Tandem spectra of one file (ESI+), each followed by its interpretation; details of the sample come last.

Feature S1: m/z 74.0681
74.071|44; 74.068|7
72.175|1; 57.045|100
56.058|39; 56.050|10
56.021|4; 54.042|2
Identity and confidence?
Composition C4H9O+; not identified further. The selected precursor is its M+1 isotope peak. It comes off at 104 s.

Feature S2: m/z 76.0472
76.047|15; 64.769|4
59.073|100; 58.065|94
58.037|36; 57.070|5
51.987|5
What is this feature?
Composition C3H7O2+; not identified further. The selected precursor is its M+1 isotope peak. It comes off at 105 s.

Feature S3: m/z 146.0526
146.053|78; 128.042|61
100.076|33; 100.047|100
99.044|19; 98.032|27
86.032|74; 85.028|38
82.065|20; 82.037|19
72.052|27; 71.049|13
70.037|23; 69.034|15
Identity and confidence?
Composition C6H9O4+; not identified further. The selected precursor is its M+1 isotope peak. It comes off at 107 s.

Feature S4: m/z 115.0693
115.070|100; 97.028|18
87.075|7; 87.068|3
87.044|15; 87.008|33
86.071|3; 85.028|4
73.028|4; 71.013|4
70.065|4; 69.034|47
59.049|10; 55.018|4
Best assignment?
Ion formula probably C4H8N3O+. The selected precursor is its M+1 isotope peak. It comes off at 107 s.

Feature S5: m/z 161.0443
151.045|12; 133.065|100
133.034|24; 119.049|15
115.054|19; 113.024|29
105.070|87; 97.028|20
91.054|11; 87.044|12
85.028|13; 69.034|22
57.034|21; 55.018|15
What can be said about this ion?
Ion formula probably C6H9O5+. It comes off at 108 s.

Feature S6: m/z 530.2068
384.149|8 [C14H26NO11+]; 366.138|9
250.300|1; 222.097|14 [C8H16NO6+]
204.086|100 [C8H14NO5+]; 186.075|12 [C8H12NO4+]
168.065|25 [C8H10NO3+]; 145.049|3
144.066|2; 138.055|21 [C7H8NO2+]
126.055|34 [C6H8NO2+]; 85.028|2
84.044|2; 75.044|6 [C3H7O2+]
Annotation?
Tentatively globo-H, CC(=O)NC1C(O)OC(CO)C(O)C1OC1OC(CO)C(O)C(O)C1OC1OC(C)C(O)C(O)C1O or a related isomer (C20H35NO15, [M+H]+). (p = 0.52). It comes off at 108 s.
Possible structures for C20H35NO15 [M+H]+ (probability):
  Glycan Le-X Trisaccharide, CC(=O)NC1C(O)OC(CO)C(OC2OC(CO)C(O)C(O)C2O)C1OC1OC(C)C(O)C(O)C1O 0.10
  globo-H, CC(=O)NC1C(O)OC(CO)C(O)C1OC1OC(CO)C(O)C(O)C1OC1OC(C)C(O)C(O)C1O 0.07
  Lewis X Trisaccharide, CC(=O)NC(C=O)C(OC1OC(C)C(O)C(O)C1O)C(OC1OC(CO)C(O)C(O)C1O)C(O)CO 0.05
  Glycan Le-A Trisaccharide, CC(=O)NC1C(O)OC(CO)C(OC2OC(C)C(O)C(O)C2O)C1OC1OC(CO)C(O)C(O)C1O 0.04
  CC(=O)NC(C=O)C(OC1OC(CO)C(O)C(O)C1O)C(OC1OC(C)C(O)C(O)C1O)C(O)CO 0.03
  not listed 0.71

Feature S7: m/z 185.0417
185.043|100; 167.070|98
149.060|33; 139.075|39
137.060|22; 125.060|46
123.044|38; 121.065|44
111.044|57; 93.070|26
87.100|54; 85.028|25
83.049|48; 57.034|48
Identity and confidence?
Ion formula probably C6H10NaO5+. It comes off at 109 s.

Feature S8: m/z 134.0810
134.081|96 [C5H12NO3+ (precursor)]; 116.071|13 [C5H10NO2+ (H2O lost)]
106.073|4; 106.065|3
99.044|3; 92.059|100
91.058|17; 91.052|3
88.076|65 [C4H10NO+ (CH2O2 lost)]; 74.024|46 [C2H4NO2+ (C3H8O lost)]
70.065|19 [C4H8N+ (CH2O2 + H2O lost)]; 70.037|2
58.065|15 [C3H8N+ (C2H4O3 lost)]; 58.037|2
Which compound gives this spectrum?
Ion C5H12NO3+, likely [M+H]+ of C5H11NO3; structure open. (p = 0.97). It comes off at 109 s.
Possible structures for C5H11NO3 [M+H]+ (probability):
  2-amino-4-hydroxypentanoic acid, CC(O)CC(N)C(=O)O 0.21
  2-Amino-4-hydroxy-3-methylbutanoic acid, CC(CO)C(N)C(=O)O 0.05
  CCC(O)C(N)C(=O)O 0.04
  not listed 0.70

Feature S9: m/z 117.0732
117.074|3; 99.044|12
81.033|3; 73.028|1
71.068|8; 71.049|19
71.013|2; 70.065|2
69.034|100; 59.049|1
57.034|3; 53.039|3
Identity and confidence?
Formula: undetermined. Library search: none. It comes off at 111 s.

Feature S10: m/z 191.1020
191.102|20 [C7H15N2O4+ (precursor)]; 174.076|60 [C7H12NO4+ (NH3 lost)]
173.092|17 [C7H13N2O3+ (H2O lost)]; 173.059|8
163.075|17; 145.064|13
135.080|6; 130.050|22 [C5H8NO3+ (C2H7NO lost)]
128.070|33 [C6H10NO2+ (CH5NO2 lost)]; 121.064|6
97.028|9 [C5H5O2+ (C2H10N2O2 lost)]; 85.028|6 [C4H5O2+]
84.044|24 [C4H6NO+]; 62.060|100 [C2H8NO+]
What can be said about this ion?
[M+H]+ of C7H14N2O4; best candidate, uncertain: n5-(2-hydroxyethyl)-l-glutamine, NC(CCC(=O)NCCO)C(=O)O. (p = 0.61). It comes off at 111 s.
Possible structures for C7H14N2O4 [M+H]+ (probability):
  n5-(2-hydroxyethyl)-l-glutamine, NC(CCC(=O)NCCO)C(=O)O 0.61
  2-amino-5-(2-aminoethoxy)-5-oxopentanoic acid, NCCOC(=O)CCC(N)C(=O)O 0.12
  not listed 0.27

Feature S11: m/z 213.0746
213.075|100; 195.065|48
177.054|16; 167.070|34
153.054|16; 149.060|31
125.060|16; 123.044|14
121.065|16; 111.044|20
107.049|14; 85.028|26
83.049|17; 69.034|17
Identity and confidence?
Precursor loses H2O to 195.065, 2 H2O to 177.054, CH2O2 to 167.070, C2H4O2 to 153.054. By mass alone: 167.070 C9H11O3+, 153.054 C8H9O3+, 125.060 C7H9O2+, 123.044 C7H7O2+, 121.065 C8H9O+, 111.044 C6H7O2+, 107.049 C7H7O+, 85.028 C4H5O2+, 83.049 C5H7O+, 69.034 C4H5O+. Formula: undetermined. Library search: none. It comes off at 111 s.

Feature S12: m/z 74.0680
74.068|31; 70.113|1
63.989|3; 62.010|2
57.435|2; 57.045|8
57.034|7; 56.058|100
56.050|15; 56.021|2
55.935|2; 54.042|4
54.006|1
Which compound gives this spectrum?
Composition C4H9O+; not identified further. The selected precursor is its M+1 isotope peak. It comes off at 114 s.

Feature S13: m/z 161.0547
161.056|100 [C5H9N2O4+ (precursor)]; 151.045|4
144.065|4; 143.044|7 [C5H7N2O3+ (H2O lost)]
133.065|13; 133.034|6
118.050|9 [C4H8NO3+ (HNCO lost)]; 105.070|11
101.034|4 [C3H5N2O2+ (C2H4O2 lost)]; 100.039|7 [C4H6NO2+ (CH3NO2 lost)]
90.055|7 [C3H8NO2+ (C2HNO2 lost)]; 74.024|5 [C2H4NO2+ (C3H5NO2 lost)]
72.044|4 [C3H6NO+ (C2H3NO3 lost)]; 56.050|5 [C3H6N+]
Identity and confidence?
Ion formula probably C5H9N2O4+. A better scan would help confirm this. (p = 0.54). It comes off at 114 s.
Possible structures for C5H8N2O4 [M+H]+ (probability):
  4-amino-2-formamido-4-oxobutanoic acid, NC(=O)CC(NC=O)C(=O)O 0.20
  not listed 0.80

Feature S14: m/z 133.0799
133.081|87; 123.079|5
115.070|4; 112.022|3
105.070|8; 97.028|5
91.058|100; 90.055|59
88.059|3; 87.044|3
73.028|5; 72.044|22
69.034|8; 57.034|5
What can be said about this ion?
Composition C4H10N3O2+; not identified further. The selected precursor is its M+1 isotope peak. It comes off at 115 s.

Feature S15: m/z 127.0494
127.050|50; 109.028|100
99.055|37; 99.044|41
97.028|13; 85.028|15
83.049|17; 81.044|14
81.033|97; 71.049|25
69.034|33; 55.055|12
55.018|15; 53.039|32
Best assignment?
Ion C5H7N2O2+, likely [M+H]+ of C5H6N2O2; structure open. It comes off at 116 s.

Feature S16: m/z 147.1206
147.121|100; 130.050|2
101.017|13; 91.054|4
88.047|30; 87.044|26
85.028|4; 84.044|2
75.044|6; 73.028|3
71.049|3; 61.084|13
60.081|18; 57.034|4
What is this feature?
Composition C7H16NO2+; not identified further. The selected precursor is its M+1 isotope peak. It comes off at 117 s.

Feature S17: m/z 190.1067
190.107|100 [C8H16NO4+ (precursor)]; 173.092|55
172.096|18 [C8H14NO3+ (H2O lost)]; 144.113|4
144.102|3 [C7H14NO2+ (CH2O2 lost)]; 131.034|4 [C5H7O4+ (C3H9N lost)]
128.070|17 [C6H10NO2+ (C2H6O2 lost)]; 127.086|37
98.060|6 [C5H8NO+ (C3H8O3 lost)]; 86.060|8 [C4H8NO+]
85.028|25 [C4H5O2+]; 84.081|23 [C5H10N+]
74.060|5 [C3H8NO+]; 60.081|14 [C3H10N+]
Annotation?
Composition C8H16NO4+; not identified further. (p = 1.00). It comes off at 119 s.

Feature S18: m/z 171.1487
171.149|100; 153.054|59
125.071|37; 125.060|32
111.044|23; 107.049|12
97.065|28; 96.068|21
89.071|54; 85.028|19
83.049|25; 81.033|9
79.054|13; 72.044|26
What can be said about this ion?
Ion formula probably C9H19N2O+. It comes off at 121 s.

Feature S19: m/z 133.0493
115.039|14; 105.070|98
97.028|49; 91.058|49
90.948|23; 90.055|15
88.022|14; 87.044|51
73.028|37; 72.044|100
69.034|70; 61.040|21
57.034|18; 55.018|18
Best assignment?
Ion C5H9O4+, likely [M+H]+ of C5H8O4; structure open. It comes off at 122 s.

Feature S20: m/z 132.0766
132.077|75 [C4H10N3O2+ (precursor)]; 115.050|2
114.066|2; 113.963|6
108.958|2; 90.947|7
90.055|100 [C3H8NO2+ (CH2N2 lost)]; 87.055|3
86.096|8; 86.060|2
73.028|13 [C3H5O2+ (CH5N3 lost)]; 72.937|11
60.081|4 [C3H10N+ (CN2O2 lost)]; 55.935|5
Identity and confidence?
[M+H]+ of C4H9N3O2; best candidate, uncertain: Creatine, CN(CC(=O)O)C(=N)N. (p = 0.62). It comes off at 122 s.
Possible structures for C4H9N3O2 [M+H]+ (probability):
  Creatine, CN(CC(=O)O)C(=N)N 0.62
  2-carbamimidamidopropanoic acid, CC(NC(=N)N)C(=O)O 0.05
  not listed 0.33

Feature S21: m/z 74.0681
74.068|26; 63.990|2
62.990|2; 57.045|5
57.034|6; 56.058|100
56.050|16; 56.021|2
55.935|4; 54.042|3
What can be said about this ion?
Composition C4H9O+; not identified further. The selected precursor is its M+1 isotope peak. It comes off at 123 s.

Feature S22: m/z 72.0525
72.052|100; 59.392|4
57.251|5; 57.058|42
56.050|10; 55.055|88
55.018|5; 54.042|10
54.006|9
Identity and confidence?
Ion formula probably C4H7O+. The selected precursor is its M+1 isotope peak. It comes off at 124 s.

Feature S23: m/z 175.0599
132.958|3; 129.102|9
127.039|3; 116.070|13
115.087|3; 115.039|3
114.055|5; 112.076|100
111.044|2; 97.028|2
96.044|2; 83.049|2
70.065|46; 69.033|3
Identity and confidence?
By mass alone: 112.076 C6H10NO+, 70.065 C4H8N+. Formula: undetermined. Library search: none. It comes off at 125 s.

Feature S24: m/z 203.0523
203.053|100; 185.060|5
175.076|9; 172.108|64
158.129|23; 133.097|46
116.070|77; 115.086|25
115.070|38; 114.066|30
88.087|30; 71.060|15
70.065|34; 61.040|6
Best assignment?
By mass alone: 71.060 C3H7N2+. Formula: undetermined. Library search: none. It comes off at 125 s.

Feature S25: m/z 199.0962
199.095|36 [C10H15O4+ (precursor)]; 181.086|35 [C10H13O3+ (H2O lost)]
181.050|30; 171.087|22
163.075|18 [C10H11O2+ (2 H2O lost)]; 153.054|20 [C8H9O3+ (C2H6O lost)]
135.080|32 [C9H11O+ (CH2O2 + H2O lost)]; 132.958|23
127.039|23 [C6H7O3+ (C4H8O lost)]; 100.076|46
99.044|41 [C5H7O2+]; 81.033|17 [C5H5O+]
74.096|100; 55.018|16 [C3H3O+]
What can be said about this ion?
Composition C10H15O4+; not identified further. (p = 0.99). It comes off at 126 s.
Possible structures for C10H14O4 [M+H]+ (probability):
  CC1OC=C2C(=O)OCCC2C1CO 0.10
  Stagonolide d, CC1OC(=O)CCC(O)C=CC2OC12 0.08
  not listed 0.82

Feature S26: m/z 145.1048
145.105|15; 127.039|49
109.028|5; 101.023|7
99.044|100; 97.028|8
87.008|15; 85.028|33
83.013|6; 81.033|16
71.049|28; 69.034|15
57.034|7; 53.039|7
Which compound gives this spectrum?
Formula: undetermined. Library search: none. It comes off at 126 s.

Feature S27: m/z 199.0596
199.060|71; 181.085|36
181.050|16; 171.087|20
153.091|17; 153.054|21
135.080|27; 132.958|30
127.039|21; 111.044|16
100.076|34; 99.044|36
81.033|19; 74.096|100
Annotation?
Ion formula probably C9H11O5+. It comes off at 126 s.

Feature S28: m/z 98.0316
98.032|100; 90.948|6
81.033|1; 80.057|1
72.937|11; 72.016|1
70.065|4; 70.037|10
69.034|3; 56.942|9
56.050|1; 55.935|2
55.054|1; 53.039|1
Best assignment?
Precursor loses CO to 70.037. Formula: undetermined. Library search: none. It comes off at 127 s.

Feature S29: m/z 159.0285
159.029|38 [C6H7O5+ (precursor)]; 141.054|42
131.118|32; 123.044|12
113.059|38; 99.044|17
97.028|11 [C5H5O2+ (CH2O3 lost)]; 95.049|22
85.028|100 [C4H5O2+ (C2H2O3 lost)]; 83.049|13
81.033|13 [C5H5O+ (CH2O4 lost)]; 71.049|18 [C4H7O+ (C2O4 lost)]
69.034|24 [C4H5O+ (C2H2O4 lost)]; 67.054|15
What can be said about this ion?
Ion formula probably C6H7O5+. (p = 0.86). It comes off at 129 s.

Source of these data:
Source: Homo sapiens
Sample metadata: method: LC-MS/MS positive, data-dependent MS2 setting IE2; material: breast milk
Project: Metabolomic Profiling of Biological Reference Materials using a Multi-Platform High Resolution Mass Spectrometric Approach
